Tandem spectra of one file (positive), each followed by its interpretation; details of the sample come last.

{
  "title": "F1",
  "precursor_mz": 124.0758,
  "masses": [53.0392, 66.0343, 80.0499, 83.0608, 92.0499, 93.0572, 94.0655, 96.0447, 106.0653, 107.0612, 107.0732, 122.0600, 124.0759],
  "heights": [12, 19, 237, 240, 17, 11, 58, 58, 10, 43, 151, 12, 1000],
  "annotation": ["C4H5+ (loss of C3H5NO)", "C4H4N+ (loss of C3H6O)", "C5H6N+ (loss of C2H4O)", "", "C6H6N+ (loss of CH4O)", "", "C6H8N+ (loss of CH2O)", "C5H6NO+ (loss of C2H4)", "C7H8N+ (loss of H2O)", "", "C7H9N+•", "", "precursor"]
}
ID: Ion formula C7H10NO+; adduct and structure open. Possibly formed in the source. Confidence 1.00. The spectrum may be mixed. Retention 1.9 min. Collision energy 57.

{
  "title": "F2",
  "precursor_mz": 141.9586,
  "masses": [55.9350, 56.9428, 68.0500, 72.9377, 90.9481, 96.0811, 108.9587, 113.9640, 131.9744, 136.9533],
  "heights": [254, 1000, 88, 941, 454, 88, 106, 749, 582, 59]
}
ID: Likely inorganic or metal-containing ion. Confidence 0.80. Retention 1.9 min. Collision energy 57.

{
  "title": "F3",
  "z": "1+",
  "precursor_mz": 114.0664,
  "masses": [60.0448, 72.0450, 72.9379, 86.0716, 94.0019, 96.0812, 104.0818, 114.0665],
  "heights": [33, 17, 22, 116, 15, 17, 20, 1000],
  "annotation": ["C2H6NO+ (loss of C2H2N2)", "C3H6NO+ (loss of CH2N2)", "", "C3H8N3+ (loss of CO)", "", "", "", "precursor"]
}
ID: Likely formula C4H7N3O ([M+H]+, ion C4H8N3O+). Confidence 0.82. Retention 1.9 min. Collision energy 57.
Possible structures (probability): Creatinine, CN1CC(=O)NC1=N as [M+H]+ (30%) | Creatine, CN(CC(=O)O)C(=N)N as [M+H-H2O]+ (18%) | Cc1[nH]c(N)nc1O as [M+H]+ (in silico) (6%) | something else (46%)

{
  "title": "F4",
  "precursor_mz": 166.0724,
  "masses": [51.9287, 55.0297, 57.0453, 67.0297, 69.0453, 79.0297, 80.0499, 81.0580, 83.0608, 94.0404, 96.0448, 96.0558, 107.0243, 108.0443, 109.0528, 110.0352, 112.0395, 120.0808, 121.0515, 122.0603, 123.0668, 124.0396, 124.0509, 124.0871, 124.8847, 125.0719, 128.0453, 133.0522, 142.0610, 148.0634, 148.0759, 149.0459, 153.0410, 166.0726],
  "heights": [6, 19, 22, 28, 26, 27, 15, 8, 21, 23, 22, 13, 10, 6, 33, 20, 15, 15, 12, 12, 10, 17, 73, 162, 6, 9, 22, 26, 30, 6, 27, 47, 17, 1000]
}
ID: Likely formula C6H7N5O ([M+H]+, ion C6H8N5O+). Retention 2.0 min. Collision energy 57.

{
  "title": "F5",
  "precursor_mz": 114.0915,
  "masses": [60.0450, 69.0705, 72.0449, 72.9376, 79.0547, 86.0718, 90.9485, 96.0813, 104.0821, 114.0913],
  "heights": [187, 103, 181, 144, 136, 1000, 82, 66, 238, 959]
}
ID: Ion formula C6H12NO+; adduct and structure open. The spectrum may be mixed. Retention 2.0 min. Collision energy 57.

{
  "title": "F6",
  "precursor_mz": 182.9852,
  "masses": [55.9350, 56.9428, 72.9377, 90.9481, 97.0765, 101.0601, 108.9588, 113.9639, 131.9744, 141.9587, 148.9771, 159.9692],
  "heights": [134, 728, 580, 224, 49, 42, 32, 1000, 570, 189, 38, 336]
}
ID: Likely inorganic or metal-containing ion. Confidence 0.80. Retention 2.0 min. Collision energy 57.

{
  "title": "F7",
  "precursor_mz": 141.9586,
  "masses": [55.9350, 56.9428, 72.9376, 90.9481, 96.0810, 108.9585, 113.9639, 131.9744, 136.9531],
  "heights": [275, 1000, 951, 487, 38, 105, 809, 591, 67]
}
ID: Likely inorganic or metal-containing ion. Confidence 0.80. Retention 2.0 min. Collision energy 57.

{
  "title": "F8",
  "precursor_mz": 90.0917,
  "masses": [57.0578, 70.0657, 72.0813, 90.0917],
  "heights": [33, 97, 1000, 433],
  "annotation": ["", "", "C4H10N+ (loss of H2O)", "precursor"]
}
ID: [M+H]+ of C4H11NO; best candidate, uncertain: Dimethylethanolamine, CN(C)CCO. Likely class: Organonitrogen compounds. Confidence 0.62. Retention 2.0 min. Collision energy 57.
Possible structures for C4H11NO [M+H]+ (probability): Dimethylethanolamine, CN(C)CCO (62%) | something else (38%)

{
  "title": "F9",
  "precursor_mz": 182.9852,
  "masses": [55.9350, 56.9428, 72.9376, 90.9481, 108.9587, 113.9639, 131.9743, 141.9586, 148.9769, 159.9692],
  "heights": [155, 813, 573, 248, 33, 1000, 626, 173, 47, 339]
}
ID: Likely inorganic or metal-containing ion. Confidence 0.80. Retention 2.0 min. Collision energy 57.

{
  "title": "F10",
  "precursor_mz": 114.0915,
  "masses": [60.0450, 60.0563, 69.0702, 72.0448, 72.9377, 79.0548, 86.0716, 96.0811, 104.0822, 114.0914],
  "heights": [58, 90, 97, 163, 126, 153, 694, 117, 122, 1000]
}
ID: Ion formula C6H12NO+; adduct and structure open. The spectrum may be mixed. Retention 2.0 min. Collision energy 57.

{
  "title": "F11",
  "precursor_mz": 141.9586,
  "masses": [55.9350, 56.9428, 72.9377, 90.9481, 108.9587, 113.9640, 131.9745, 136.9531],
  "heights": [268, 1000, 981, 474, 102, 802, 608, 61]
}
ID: Likely inorganic or metal-containing ion. Confidence 0.80. Retention 2.1 min. Collision energy 57.

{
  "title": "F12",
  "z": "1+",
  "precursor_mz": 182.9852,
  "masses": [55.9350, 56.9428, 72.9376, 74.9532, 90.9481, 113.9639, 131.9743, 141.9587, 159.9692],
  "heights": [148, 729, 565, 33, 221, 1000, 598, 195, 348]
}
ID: Likely inorganic or metal-containing ion. Confidence 0.80. Retention 2.1 min. Collision energy 57.

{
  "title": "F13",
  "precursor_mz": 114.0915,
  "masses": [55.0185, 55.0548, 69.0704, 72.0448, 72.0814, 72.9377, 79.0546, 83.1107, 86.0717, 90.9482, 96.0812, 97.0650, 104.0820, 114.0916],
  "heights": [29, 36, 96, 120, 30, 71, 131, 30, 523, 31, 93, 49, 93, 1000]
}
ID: Ion formula C6H12NO+; adduct and structure open. The spectrum may be mixed. Retention 2.1 min. Collision energy 57.

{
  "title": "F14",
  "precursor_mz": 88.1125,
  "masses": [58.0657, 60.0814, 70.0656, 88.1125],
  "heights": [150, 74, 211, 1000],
  "annotation": ["C3H8N+ (loss of C2H6)", "C3H10N+ (loss of C2H4)", "", "precursor"]
}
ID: Likely formula C5H13N ([M+H]+, ion C5H14N+). Confidence 0.86. Retention 2.1 min. Collision energy 57.
Possible structures for C5H13N [M+H]+ (probability): N-ethylpropan-1-amine, CCCNCC (10%) | N-ethylpropan-2-amine, CCNC(C)C (9%) | Isoamylamine, CC(C)CCN (6%) | Pentylamine, CCCCCN (5%) | N,N-dimethylpropan-1-amine, CCCN(C)C (4%) | something else (66%)

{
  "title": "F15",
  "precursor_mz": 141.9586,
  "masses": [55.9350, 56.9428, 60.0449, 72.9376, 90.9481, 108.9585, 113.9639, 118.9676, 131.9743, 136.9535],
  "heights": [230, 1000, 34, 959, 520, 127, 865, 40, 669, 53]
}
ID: Likely inorganic or metal-containing ion. Confidence 0.80. Retention 2.1 min. Collision energy 57.

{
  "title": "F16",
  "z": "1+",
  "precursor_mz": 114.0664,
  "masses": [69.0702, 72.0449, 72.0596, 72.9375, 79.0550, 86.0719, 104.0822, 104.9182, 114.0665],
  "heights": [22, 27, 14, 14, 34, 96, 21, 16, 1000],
  "annotation": ["", "C3H6NO+ (loss of CH2N2)", "", "", "", "C3H8N3+ (loss of CO)", "", "", "precursor"]
}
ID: Ion formula C4H8N3O+; adduct and structure open. Confidence 1.00. Retention 2.1 min. Collision energy 57.
Possible structures (probability): Creatine, CN(CC(=O)O)C(=N)N as [M+H-H2O]+ (26%) | Creatinine, CN1CC(=O)NC1=N as [M+H]+ (16%) | something else (58%)

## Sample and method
MS platform: Thermo Q Exactive HF hybrid Orbitrap
This injection: run type: medium control; medium: Brain Heart Infusion; material: bacterial growth medium; chromatography: HILIC; ACQUITY UPLC BEH Amide (150 x 2.1mm,1.7um)
Data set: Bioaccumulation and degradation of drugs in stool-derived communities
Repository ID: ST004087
